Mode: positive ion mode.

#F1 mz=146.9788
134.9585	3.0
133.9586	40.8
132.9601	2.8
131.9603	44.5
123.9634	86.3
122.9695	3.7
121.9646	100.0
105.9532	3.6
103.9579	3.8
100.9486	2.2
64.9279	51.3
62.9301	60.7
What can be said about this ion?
Likely inorganic or metal-containing ion. (p = 0.80). Elutes at 7.9 min.

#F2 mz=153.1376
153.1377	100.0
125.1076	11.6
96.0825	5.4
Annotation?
The ion is C9H17N2+. Class: Azepanes. (p = 1.00). Elutes at 10.4 min.
Peak assignments: 125.1076: C7H13N2+ loss of C2H4; 153.1377: precursor

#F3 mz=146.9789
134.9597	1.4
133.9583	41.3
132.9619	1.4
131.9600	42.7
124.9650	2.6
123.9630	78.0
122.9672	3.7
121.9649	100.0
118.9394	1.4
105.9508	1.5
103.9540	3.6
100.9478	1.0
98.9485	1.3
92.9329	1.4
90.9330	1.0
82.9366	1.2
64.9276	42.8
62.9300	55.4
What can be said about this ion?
Likely inorganic or metal-containing ion. (p = 0.80). Elutes at 9.4 min.

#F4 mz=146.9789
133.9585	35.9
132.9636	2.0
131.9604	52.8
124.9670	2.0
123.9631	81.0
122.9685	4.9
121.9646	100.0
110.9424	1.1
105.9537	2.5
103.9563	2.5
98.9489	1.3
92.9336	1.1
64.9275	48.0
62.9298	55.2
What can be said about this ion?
Likely inorganic or metal-containing ion. (p = 0.80). Elutes at 10.5 min.

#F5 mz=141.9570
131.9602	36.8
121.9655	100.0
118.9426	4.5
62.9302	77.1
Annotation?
Likely inorganic or metal-containing ion. (p = 0.80). Elutes at 7.8 min.

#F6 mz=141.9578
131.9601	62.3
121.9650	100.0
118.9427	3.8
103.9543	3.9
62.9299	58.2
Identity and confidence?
Likely inorganic or metal-containing ion. (p = 0.80). Elutes at 8.4 min.

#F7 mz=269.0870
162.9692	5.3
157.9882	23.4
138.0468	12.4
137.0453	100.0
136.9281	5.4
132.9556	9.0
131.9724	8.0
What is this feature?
Likely Inosine, O=c1nc[nH]c2c1ncn2C1OC(CO)C(O)C1O (C10H12N4O5, [M+H]+). Class: Purine nucleosides. This scan alone may not settle the call. (p = 0.82). Elutes at 0.4 min.
Peak assignments: 137.0453: C5H5N4O+
Candidates for C10H12N4O5 [M+H]+, with the chance of each: 0.82 Inosine, O=c1nc[nH]c2c1ncn2C1OC(CO)C(O)C1O; 0.18 none of these

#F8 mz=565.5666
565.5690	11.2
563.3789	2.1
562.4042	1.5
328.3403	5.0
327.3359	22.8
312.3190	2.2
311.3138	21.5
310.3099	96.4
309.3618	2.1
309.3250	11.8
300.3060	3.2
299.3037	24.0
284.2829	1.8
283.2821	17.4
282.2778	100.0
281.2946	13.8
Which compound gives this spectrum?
Likely N-[2-(hexadecanoylamino)ethyl]octadecanamide, CCCCCCCCCCCCCCCCCC(=O)NCCNC(=O)CCCCCCCCCCCCCCC or a close isomer (C36H72N2O2, [M+H]+). Class: Fatty Acyls. (p = 0.73). Elutes at 9.5 min.
Peak assignments: 281.2946: C18H37N2+; 282.2778: C18H36NO+; 299.3037: C18H39N2O+; 309.3250: C20H41N2+; 310.3099: C20H40NO+; 327.3359: C20H43N2O+; 565.5690: precursor
Candidates for C36H72N2O2 [M+H]+, with the chance of each: 0.73 N-[2-(hexadecanoylamino)ethyl]octadecanamide, CCCCCCCCCCCCCCCCCC(=O)NCCNC(=O)CCCCCCCCCCCCCCC; 0.27 none of these

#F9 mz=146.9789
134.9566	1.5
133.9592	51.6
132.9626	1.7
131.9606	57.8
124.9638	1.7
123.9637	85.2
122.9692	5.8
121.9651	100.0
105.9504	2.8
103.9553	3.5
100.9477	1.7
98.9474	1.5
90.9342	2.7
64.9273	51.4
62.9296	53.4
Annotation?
Likely inorganic or metal-containing ion. (p = 0.80). Elutes at 8.4 min.

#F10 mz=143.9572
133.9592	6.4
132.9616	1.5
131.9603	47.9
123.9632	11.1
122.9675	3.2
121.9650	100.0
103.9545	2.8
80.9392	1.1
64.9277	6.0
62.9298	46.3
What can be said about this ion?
Likely inorganic or metal-containing ion. (p = 0.80). Elutes at 10.0 min.

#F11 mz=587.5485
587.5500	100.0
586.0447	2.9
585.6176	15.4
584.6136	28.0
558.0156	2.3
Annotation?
The ion is C36H72N2NaO2+. This ion alone may not settle the call. Elutes at 9.4 min.

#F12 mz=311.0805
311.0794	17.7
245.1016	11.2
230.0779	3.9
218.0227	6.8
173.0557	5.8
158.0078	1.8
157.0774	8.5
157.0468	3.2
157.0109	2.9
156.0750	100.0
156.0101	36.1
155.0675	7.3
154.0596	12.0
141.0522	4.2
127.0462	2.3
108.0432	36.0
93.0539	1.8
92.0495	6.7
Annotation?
Likely Sulfadimethoxine, COc1cc(NS(=O)(=O)c2ccc(N)cc2)nc(OC)n1 (C12H14N4O4S, [M+H]+). Elutes at 3.9 min.

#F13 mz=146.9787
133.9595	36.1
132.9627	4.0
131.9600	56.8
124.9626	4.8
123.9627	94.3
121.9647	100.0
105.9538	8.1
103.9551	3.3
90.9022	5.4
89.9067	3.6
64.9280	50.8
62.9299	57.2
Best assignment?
Likely inorganic or metal-containing ion. (p = 0.80). Elutes at 7.4 min.

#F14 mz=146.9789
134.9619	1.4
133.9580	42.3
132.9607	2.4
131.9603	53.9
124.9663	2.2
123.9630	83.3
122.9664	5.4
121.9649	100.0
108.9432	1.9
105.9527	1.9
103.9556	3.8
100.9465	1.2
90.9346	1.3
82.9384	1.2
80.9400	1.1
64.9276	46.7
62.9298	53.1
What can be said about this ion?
Likely inorganic or metal-containing ion. (p = 0.80). Elutes at 10.0 min.

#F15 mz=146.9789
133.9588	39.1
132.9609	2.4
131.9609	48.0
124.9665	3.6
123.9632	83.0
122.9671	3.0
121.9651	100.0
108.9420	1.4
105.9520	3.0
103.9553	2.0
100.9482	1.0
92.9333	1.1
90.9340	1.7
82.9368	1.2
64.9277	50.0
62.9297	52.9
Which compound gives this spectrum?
Likely inorganic or metal-containing ion. (p = 0.80). Elutes at 8.9 min.

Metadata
Species: Mus musculus
Mass spectrometer: impact
Study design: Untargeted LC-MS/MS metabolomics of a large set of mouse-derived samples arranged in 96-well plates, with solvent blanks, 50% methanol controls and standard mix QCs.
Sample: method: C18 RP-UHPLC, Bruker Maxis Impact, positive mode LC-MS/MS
